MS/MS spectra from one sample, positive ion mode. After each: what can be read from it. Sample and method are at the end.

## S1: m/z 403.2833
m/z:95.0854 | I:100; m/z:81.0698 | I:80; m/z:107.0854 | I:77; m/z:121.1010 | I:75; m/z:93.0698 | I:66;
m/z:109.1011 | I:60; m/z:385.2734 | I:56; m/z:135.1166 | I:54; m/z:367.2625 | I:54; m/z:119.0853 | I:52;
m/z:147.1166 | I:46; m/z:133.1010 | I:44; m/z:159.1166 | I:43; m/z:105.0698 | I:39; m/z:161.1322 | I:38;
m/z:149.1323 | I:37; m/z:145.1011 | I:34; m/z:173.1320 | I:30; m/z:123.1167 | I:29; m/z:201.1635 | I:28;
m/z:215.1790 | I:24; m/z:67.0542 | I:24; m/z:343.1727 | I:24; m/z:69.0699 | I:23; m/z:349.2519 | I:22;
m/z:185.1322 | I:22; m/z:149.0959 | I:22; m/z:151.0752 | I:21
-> [M+H]+ of C25H38O4; best candidate, uncertain: terpestacin, CC1=CCC2(C)C(=O)C(O)=C(C(C)CO)C2CC=C(C)C(O)CCC(C)=CCC1. (p = 0.51). RT 334 s.
Candidates for C25H38O4 [M+H]+, with the chance of each: terpestacin, CC1=CCC2(C)C(=O)C(O)=C(C(C)CO)C2CC=C(C)C(O)CCC(C)=CCC1: 0.51; not listed: 0.49
Peak assignments: 385.2734 C25H37O3+ (H2O lost); 367.2625 C25H35O2+ (2 H2O lost); 349.2519 C25H33O+ (3 H2O lost); 215.1790 C16H23+; 201.1635 C15H21+; 185.1322 C14H17+; 173.1320 C13H17+; 161.1322 C12H17+; 159.1166 C12H15+; 151.0752 C9H11O2+; 149.1323 C11H17+; 149.0959 C10H13O+; 147.1166 C11H15+; 145.1011 C11H13+; 135.1166 C10H15+; 133.1010 C10H13+; 123.1167 C9H15+; 119.0853 C9H11+; 109.1011 C8H13+; 107.0854 C8H11+; 105.0698 C8H9+; 95.0854 C7H11+; 93.0698 C7H9+; 81.0698 C6H9+; 69.0699 C5H9+; 67.0542 C5H7+

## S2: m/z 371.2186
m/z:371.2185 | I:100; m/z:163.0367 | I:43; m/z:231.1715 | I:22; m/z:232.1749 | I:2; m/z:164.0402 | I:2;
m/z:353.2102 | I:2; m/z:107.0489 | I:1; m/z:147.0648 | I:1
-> Likely formula C21H32O4 ([M+Na]+, ion C21H32NaO4+). (p = 0.89). RT 332 s.
Candidates for C21H32O4 [M+Na]+, with the chance of each: ACTG toxin B, CC(C)=CCC=C(C)C1CCC(C)(O)C1CC1=C(O)CCC(O)C1=O: 0.06; CC(C)=CCCC(C)C1(O)CCC2(C)OC3=C(CC21)C(=O)C(O)CC3: 0.06; Tricycloalternarene I, CC(C)=CCCC(C)(O)C1CCC2(C)OC3=C(CC12)C(=O)C(O)CC3: 0.04; not listed: 0.84
Peak assignments: 371.2185 C21H32NaO4+ (precursor); 231.1715 C14H24NaO+; 163.0367 C7H8NaO3+

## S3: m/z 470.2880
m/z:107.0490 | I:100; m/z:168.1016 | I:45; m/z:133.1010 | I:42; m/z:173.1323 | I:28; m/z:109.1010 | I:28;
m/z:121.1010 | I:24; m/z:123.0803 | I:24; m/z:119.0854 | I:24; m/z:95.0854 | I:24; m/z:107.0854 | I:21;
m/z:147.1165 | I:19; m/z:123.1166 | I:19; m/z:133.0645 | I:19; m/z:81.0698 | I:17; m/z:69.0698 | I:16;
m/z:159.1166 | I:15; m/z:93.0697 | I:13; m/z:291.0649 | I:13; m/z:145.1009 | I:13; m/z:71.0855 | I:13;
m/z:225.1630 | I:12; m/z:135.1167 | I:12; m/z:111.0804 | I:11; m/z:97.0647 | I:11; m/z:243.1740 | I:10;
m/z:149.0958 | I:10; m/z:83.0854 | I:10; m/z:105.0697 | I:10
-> Likely formula C28H39NO5 ([M+H]+, ion C28H40NO5+). (p = 0.83). RT 331 s.
Peak assignments: 243.1740 C17H23O+; 225.1630 C17H21+; 173.1323 C13H17+; 168.1016 C9H14NO2+; 159.1166 C12H15+; 149.0958 C10H13O+; 147.1165 C11H15+; 145.1009 C11H13+; 135.1167 C10H15+; 133.1010 C10H13+; 133.0645 C9H9O+; 123.1166 C9H15+; 123.0803 C8H11O+; 119.0854 C9H11+; 111.0804 C7H11O+; 109.1010 C8H13+; 107.0854 C8H11+; 107.0490 C7H7O+; 105.0697 C8H9+; 97.0647 C6H9O+; 95.0854 C7H11+; 93.0697 C7H9+; 83.0854 C6H11+; 81.0698 C6H9+; 71.0855 C5H11+; 69.0698 C5H9+

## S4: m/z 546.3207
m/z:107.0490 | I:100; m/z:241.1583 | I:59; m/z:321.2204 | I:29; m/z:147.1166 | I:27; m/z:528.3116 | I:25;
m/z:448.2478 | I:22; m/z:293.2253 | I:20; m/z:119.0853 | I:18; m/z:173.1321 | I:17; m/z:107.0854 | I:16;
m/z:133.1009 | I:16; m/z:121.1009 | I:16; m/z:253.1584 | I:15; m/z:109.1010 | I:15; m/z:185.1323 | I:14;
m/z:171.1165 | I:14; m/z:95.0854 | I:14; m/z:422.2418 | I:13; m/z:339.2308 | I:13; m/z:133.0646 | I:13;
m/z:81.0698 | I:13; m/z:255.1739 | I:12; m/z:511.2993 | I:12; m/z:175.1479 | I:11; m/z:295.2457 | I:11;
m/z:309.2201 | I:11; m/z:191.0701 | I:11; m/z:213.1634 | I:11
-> Likely formula C34H43NO5 ([M+H]+, ion C34H44NO5+). (p = 0.82). RT 329 s.
Peak assignments: 528.3116 C34H42NO4+ (H2O lost); 448.2478 C28H34NO4+ (C6H10O lost); 339.2308 C23H31O2+; 321.2204 C23H29O+; 309.2201 C22H29O+; 293.2253 C22H29+; 255.1739 C18H23O+; 253.1584 C18H21O+; 241.1583 C17H21O+; 213.1634 C16H21+; 191.0701 C11H11O3+; 185.1323 C14H17+; 175.1479 C13H19+; 173.1321 C13H17+; 171.1165 C13H15+; 147.1166 C11H15+; 133.1009 C10H13+; 133.0646 C9H9O+; 119.0853 C9H11+; 109.1010 C8H13+; 107.0854 C8H11+; 107.0490 C7H7O+; 95.0854 C7H11+; 81.0698 C6H9+

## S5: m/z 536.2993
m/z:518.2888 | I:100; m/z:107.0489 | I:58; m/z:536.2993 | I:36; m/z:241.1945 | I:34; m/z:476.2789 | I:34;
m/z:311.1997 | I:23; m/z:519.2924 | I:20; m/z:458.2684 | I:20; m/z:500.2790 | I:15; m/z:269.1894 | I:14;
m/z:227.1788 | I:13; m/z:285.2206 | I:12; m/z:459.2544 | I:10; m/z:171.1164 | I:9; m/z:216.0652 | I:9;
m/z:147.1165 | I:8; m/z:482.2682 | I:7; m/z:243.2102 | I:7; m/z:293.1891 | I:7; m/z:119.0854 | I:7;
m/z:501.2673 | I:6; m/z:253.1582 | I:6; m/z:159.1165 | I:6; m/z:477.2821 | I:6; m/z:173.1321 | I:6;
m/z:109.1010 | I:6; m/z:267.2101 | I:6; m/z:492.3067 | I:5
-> Best ion formula, uncertain: C32H42NO6+. (p = 0.88). RT 336 s.
Peak assignments: 536.2993 C32H42NO6+ (precursor); 518.2888 C32H40NO5+ (H2O lost); 500.2790 C32H38NO4+ (2 H2O lost); 482.2682 C32H36NO3+ (3 H2O lost); 476.2789 C30H38NO4+ (C2H4O2 lost); 458.2684 C30H36NO3+ (C2H6O3 lost); 311.1997 C21H27O2+; 293.1891 C21H25O+; 285.2206 C20H29O+; 269.1894 C19H25O+; 267.2101 C20H27+; 253.1582 C18H21O+; 243.2102 C18H27+; 241.1945 C18H25+; 227.1788 C17H23+; 216.0652 C12H10NO3+; 173.1321 C13H17+; 171.1164 C13H15+; 159.1165 C12H15+; 147.1165 C11H15+; 119.0854 C9H11+; 109.1010 C8H13+; 107.0489 C7H7O+

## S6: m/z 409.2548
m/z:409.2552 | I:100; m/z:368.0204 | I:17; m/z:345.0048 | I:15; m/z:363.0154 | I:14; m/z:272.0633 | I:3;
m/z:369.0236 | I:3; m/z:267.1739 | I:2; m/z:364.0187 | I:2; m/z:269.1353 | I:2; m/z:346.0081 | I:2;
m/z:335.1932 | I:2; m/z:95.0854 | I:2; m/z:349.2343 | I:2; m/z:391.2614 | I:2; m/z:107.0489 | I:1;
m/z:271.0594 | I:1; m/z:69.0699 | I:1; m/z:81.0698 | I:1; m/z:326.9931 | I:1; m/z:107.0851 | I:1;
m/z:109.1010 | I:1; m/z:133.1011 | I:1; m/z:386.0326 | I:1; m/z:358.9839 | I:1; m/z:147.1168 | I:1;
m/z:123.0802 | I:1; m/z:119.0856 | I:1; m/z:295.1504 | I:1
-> Best ion formula, uncertain: C21H38NaO6+. Another ion of the same compound would help confirm this. RT 328 s.

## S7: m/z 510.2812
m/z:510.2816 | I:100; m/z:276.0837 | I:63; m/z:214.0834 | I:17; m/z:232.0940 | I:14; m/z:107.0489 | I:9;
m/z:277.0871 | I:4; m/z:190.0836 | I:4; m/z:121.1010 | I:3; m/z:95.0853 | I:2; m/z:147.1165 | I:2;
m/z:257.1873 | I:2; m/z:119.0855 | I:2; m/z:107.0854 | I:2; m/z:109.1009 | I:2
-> Best ion formula, uncertain: C28H41NNaO6+. Another ion of the same compound would help confirm this. (p = 0.69). RT 339 s.
Peak assignments: 510.2816 C28H41NNaO6+ (precursor); 276.0837 C12H15NNaO5+; 232.0940 C11H15NNaO3+; 214.0834 C11H13NNaO2+; 190.0836 C9H13NNaO2+; 107.0489 C7H7O+

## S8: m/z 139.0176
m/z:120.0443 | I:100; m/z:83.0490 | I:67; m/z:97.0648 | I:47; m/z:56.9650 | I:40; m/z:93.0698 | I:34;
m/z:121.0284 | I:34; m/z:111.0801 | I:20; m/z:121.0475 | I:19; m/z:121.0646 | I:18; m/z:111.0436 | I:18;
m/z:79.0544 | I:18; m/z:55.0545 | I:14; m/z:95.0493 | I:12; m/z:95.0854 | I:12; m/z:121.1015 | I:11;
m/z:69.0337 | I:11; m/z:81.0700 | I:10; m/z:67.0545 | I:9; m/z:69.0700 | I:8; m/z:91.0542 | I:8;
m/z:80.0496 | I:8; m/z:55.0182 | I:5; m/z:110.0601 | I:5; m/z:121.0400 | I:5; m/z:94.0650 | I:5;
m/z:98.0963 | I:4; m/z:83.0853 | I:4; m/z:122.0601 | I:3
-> Likely calcium adduct ion: CaC4H7N2O+. This scan alone may not settle the call. (p = 0.77). RT 330 s.

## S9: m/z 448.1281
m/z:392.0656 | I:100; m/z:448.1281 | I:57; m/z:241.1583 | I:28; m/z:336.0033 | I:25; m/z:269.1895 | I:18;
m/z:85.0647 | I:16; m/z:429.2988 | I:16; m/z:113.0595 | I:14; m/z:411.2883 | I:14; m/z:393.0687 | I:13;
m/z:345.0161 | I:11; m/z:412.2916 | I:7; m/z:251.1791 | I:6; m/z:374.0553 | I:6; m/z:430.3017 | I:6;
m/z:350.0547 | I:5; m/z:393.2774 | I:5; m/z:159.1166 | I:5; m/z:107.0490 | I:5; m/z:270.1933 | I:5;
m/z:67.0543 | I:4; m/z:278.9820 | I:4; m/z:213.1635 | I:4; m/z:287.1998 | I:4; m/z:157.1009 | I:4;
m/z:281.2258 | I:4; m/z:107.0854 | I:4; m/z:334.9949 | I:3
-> Likely metal adduct ion. (p = 0.50). RT 331 s.

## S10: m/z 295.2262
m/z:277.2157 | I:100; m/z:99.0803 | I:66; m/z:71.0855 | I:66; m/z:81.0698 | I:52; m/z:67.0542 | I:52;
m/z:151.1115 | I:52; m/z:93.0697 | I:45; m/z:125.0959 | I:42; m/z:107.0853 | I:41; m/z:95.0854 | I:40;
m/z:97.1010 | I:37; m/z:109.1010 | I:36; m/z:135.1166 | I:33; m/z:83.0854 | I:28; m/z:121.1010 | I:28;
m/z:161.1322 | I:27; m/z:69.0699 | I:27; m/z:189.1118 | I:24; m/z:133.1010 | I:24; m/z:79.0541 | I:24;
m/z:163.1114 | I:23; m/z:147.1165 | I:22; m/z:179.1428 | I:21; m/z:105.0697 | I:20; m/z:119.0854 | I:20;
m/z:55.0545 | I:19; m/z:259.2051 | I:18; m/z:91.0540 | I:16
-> A weak lead: FA 18:3;O, C18H30O3, [M+H]+. (p = 0.55). RT 333 s.
Peak assignments: 277.2157 C18H29O2+ (H2O lost); 259.2051 C18H27O+ (2 H2O lost); 179.1428 C12H19O+; 163.1114 C11H15O+; 161.1322 C12H17+; 151.1115 C10H15O+; 147.1165 C11H15+; 135.1166 C10H15+; 133.1010 C10H13+; 125.0959 C8H13O+; 119.0854 C9H11+; 109.1010 C8H13+; 107.0853 C8H11+; 105.0697 C8H9+; 99.0803 C6H11O+; 97.1010 C7H13+; 95.0854 C7H11+; 93.0697 C7H9+; 91.0540 C7H7+; 83.0854 C6H11+; 81.0698 C6H9+; 79.0541 C6H7+; 71.0855 C5H11+; 69.0699 C5H9+; 67.0542 C5H7+; 55.0545 C4H7+

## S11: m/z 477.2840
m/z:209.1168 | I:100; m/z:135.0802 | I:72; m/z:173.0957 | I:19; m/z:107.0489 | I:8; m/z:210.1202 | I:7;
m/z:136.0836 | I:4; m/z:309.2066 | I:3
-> [M+H]+ of C27H40O7, probably CCCCOCCOCC(O)COc1ccc(C(C)(C)c2ccc(OCC(O)CO)cc2)cc1. (p = 0.74). RT 339 s.
Candidates for C27H40O7 [M+H]+, with the chance of each: CCCCOCCOCC(O)COc1ccc(C(C)(C)c2ccc(OCC(O)CO)cc2)cc1: 0.74; not listed: 0.26
Peak assignments: 209.1168 C12H17O3+ from *C(C)(C)c1ccc(OCC(O)CO)cc1; 173.0957 C12H13O+; 135.0802 C9H11O+; 107.0489 C7H7O+

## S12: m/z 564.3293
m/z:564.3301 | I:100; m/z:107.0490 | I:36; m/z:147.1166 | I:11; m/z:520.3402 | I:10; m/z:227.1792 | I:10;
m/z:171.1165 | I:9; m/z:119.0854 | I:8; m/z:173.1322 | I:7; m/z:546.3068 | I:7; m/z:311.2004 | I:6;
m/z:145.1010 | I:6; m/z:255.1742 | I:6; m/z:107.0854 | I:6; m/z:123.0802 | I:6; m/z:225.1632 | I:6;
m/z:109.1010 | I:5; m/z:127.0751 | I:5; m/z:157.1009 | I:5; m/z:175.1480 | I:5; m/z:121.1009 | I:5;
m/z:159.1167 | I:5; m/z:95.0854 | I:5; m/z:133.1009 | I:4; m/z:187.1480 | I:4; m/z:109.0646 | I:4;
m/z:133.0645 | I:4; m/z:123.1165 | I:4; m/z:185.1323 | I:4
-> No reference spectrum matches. Formula candidates: C27H51NO9P+ (score 0.30, explains 95%); C34H46NO6+ (score 0.13, explains 95%). Mass differences fit CO2 to 520.3402. By mass alone: 173.1322 C13H17+, 171.1165 C13H15+, 159.1167 C12H15+, 157.1009 C12H13+, 147.1166 C11H15+, 145.1010 C11H13+, 133.1009 C10H13+, 127.0751 C7H11O2+, 123.1165 C9H15+, 123.0802 C8H11O+, 119.0854 C9H11+, 109.1010 C8H13+, 109.0646 C7H9O+, 107.0854 C8H11+, 107.0490 C7H7O+, 95.0854 C7H11+. RT 333 s.

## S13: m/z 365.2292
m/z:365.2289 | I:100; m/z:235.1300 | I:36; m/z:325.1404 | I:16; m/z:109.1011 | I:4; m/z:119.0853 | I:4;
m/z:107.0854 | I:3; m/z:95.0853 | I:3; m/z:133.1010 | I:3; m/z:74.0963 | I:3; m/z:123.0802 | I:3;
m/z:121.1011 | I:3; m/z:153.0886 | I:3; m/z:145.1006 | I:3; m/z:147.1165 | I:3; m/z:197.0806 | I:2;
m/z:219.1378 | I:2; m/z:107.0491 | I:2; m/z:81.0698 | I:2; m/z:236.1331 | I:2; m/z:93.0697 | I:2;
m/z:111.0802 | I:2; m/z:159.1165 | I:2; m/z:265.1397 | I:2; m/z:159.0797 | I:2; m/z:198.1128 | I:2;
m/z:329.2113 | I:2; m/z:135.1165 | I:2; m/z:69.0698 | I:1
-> Likely formula C19H34O5 ([M+Na]+, ion C19H34NaO5+). (p = 0.89). RT 334 s.
Peak assignments: 365.2289 C19H34NaO5+ (precursor); 265.1397 C13H22NaO4+; 235.1300 C12H20NaO3+; 197.0806 C10H13O4+; 159.1165 C12H15+; 159.0797 C11H11O+; 153.0886 C7H14NaO2+; 147.1165 C11H15+; 145.1006 C11H13+; 135.1165 C10H15+; 133.1010 C10H13+; 123.0802 C8H11O+; 119.0853 C9H11+; 111.0802 C7H11O+; 109.1011 C8H13+; 107.0854 C8H11+; 107.0491 C7H7O+; 95.0853 C7H11+; 93.0697 C7H9+; 81.0698 C6H9+; 69.0698 C5H9+

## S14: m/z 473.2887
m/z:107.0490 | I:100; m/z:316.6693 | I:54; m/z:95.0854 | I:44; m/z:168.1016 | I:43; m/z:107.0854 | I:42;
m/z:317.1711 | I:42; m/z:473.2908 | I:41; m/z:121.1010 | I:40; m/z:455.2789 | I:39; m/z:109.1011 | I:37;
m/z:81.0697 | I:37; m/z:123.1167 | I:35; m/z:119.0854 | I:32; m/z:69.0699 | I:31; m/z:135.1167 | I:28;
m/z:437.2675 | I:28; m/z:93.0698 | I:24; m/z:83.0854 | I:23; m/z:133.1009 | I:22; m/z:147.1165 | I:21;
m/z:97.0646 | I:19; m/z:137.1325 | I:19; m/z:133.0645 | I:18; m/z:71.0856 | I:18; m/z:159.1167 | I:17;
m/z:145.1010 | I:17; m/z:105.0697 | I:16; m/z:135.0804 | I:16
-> Composition C28H41O6+; not identified further. This scan alone may not settle the call. (p = 0.94). RT 330 s.
Peak assignments: 473.2908 C28H41O6+ (precursor); 455.2789 C28H39O5+ (H2O lost); 437.2675 C28H37O4+ (2 H2O lost); 159.1167 C12H15+; 147.1165 C11H15+; 145.1010 C11H13+; 137.1325 C10H17+; 135.1167 C10H15+; 135.0804 C9H11O+; 133.1009 C10H13+; 133.0645 C9H9O+; 123.1167 C9H15+; 119.0854 C9H11+; 109.1011 C8H13+; 107.0854 C8H11+; 107.0490 C7H7O+; 105.0697 C8H9+; 97.0646 C6H9O+; 95.0854 C7H11+; 93.0698 C7H9+; 83.0854 C6H11+; 81.0697 C6H9+; 71.0856 C5H11+; 69.0699 C5H9+

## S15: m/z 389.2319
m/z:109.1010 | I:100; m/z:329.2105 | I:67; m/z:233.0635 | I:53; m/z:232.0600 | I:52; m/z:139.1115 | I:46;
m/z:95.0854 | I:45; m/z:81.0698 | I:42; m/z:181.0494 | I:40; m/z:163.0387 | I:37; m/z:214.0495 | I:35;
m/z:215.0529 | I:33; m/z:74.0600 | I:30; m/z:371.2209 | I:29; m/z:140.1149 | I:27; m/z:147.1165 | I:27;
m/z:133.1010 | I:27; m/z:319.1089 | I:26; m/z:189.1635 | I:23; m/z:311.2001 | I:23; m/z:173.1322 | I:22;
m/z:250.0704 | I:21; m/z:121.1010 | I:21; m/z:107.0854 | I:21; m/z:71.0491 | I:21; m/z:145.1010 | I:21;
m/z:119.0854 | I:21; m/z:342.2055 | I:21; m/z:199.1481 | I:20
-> Best ion formula, uncertain: C23H33O5+. (p = 0.81). RT 334 s.
Peak assignments: 371.2209 C23H31O4+ (H2O lost); 329.2105 C21H29O3+ (C2H4O2 lost); 311.2001 C21H27O2+ (C2H6O3 lost); 199.1481 C15H19+; 189.1635 C14H21+; 181.0494 C9H9O4+; 173.1322 C13H17+; 163.0387 C9H7O3+; 147.1165 C11H15+; 145.1010 C11H13+; 139.1115 C9H15O+; 133.1010 C10H13+; 119.0854 C9H11+; 109.1010 C8H13+; 107.0854 C8H11+; 95.0854 C7H11+; 81.0698 C6H9+; 71.0491 C4H7O+

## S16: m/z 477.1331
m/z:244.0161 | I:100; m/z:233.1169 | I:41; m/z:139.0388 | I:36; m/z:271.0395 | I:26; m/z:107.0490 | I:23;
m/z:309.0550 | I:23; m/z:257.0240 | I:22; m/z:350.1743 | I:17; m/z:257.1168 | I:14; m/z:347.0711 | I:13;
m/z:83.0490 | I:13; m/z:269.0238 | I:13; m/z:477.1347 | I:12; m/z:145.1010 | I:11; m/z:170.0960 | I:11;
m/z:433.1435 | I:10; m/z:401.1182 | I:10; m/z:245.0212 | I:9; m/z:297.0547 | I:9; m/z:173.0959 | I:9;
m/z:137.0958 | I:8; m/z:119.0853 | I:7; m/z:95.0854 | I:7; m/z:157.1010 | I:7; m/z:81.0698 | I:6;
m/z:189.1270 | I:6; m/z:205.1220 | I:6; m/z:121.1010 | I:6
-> Likely calcium adduct ion: CaC18H31NO9S+. (p = 0.53). RT 331 s.

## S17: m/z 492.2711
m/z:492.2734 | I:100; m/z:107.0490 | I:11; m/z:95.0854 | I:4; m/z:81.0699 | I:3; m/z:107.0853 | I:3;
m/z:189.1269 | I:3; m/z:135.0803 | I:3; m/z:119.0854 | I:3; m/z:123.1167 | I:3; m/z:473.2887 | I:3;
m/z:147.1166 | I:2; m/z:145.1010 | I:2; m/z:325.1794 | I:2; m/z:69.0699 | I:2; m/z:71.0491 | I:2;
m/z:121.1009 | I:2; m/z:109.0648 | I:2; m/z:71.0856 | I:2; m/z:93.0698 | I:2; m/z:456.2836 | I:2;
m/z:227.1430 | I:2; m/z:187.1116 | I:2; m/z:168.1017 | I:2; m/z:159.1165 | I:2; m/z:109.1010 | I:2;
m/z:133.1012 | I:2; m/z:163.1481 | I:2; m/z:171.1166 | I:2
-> Likely formula C28H39NO5 ([M+Na]+, ion C28H39NNaO5+). Another ion of the same compound would help confirm this. (p = 0.74). RT 327 s.
Peak assignments: 492.2734 C28H39NNaO5+ (precursor); 325.1794 C21H25O3+; 227.1430 C16H19O+; 189.1269 C13H17O+; 187.1116 C13H15O+; 171.1166 C13H15+; 168.1017 C9H14NO2+; 163.1481 C12H19+; 159.1165 C12H15+; 147.1166 C11H15+; 145.1010 C11H13+; 135.0803 C9H11O+; 133.1012 C10H13+; 123.1167 C9H15+; 119.0854 C9H11+; 109.1010 C8H13+; 109.0648 C7H9O+; 107.0853 C8H11+; 107.0490 C7H7O+; 95.0854 C7H11+; 93.0698 C7H9+; 81.0699 C6H9+; 71.0856 C5H11+; 71.0491 C4H7O+; 69.0699 C5H9+

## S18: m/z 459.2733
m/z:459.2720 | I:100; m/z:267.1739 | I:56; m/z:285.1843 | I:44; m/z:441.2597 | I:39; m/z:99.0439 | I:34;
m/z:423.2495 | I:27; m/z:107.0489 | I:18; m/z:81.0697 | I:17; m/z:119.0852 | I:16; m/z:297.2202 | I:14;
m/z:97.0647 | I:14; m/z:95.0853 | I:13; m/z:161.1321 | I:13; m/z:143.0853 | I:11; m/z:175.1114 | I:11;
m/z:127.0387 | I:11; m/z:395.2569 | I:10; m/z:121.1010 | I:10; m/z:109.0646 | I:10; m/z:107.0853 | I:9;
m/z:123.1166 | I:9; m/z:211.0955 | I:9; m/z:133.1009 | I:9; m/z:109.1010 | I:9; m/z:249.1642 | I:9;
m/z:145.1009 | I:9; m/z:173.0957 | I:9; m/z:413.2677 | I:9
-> Likely formula C27H38O6 ([M+H]+, ion C27H39O6+). (p = 0.81). RT 330 s.
Peak assignments: 459.2720 C27H39O6+ (precursor); 413.2677 C26H37O4+ (CH2O2 lost); 395.2569 C26H35O3+ (CH2O2 + H2O lost); 297.2202 C21H29O+; 285.1843 C19H25O2+; 267.1739 C19H23O+; 249.1642 C19H21+; 211.0955 C11H15O4+; 175.1114 C12H15O+; 173.0957 C12H13O+; 161.1321 C12H17+; 145.1009 C11H13+; 143.0853 C11H11+; 133.1009 C10H13+; 127.0387 C6H7O3+; 123.1166 C9H15+; 119.0852 C9H11+; 109.1010 C8H13+; 109.0646 C7H9O+; 107.0853 C8H11+; 107.0489 C7H7O+; 99.0439 C5H7O2+; 97.0647 C6H9O+; 95.0853 C7H11+; 81.0697 C6H9+

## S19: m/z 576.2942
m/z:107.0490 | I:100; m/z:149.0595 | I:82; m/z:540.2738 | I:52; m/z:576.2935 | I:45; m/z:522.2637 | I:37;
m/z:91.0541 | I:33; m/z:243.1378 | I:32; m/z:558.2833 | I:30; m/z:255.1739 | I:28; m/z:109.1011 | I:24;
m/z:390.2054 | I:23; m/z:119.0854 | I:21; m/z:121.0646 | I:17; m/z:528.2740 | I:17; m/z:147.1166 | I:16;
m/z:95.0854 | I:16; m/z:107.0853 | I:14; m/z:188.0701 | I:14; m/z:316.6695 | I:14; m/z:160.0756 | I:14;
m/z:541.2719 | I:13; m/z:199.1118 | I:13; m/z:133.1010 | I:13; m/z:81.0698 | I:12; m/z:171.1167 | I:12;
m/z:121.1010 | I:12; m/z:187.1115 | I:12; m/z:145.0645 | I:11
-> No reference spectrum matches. Formula candidates: C34H42NO7+ (score 0.84, explains 93%). Assuming C34H42NO7+: peaks explained: 558.2833 C34H40NO6+, 540.2738 C34H38NO5+, 528.2740 C33H38NO5+, 522.2637 C34H36NO4+, 390.2054 C25H28NO3+, 255.1739 C18H23O+, 243.1378 C16H19O2+, 199.1118 C14H15O+, 188.0701 C11H10NO2+, 187.1115 C13H15O+, 171.1167 C13H15+, 160.0756 C10H10NO+, 149.0595 C9H9O2+, 147.1166 C11H15+, 145.0645 C10H9O+, 133.1010 C10H13+, 121.0646 C8H9O+, 119.0854 C9H11+, 109.1011 C8H13+, 107.0853 C8H11+, 107.0490 C7H7O+, 95.0854 C7H11+, 91.0541 C7H7+, 81.0698 C6H9+. Mass differences fit H2O to 558.2833, 2 H2O to 540.2738, 3 H2O to 522.2637. RT 331 s.

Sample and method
Organism: Alternaria
Acquired on: Q Exactive
Time: 3 weeks
Material: fungal culture extract
Method: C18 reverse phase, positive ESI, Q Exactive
Extract: ethyl acetate
Study: Chemical and Genetic Fungal Diversity
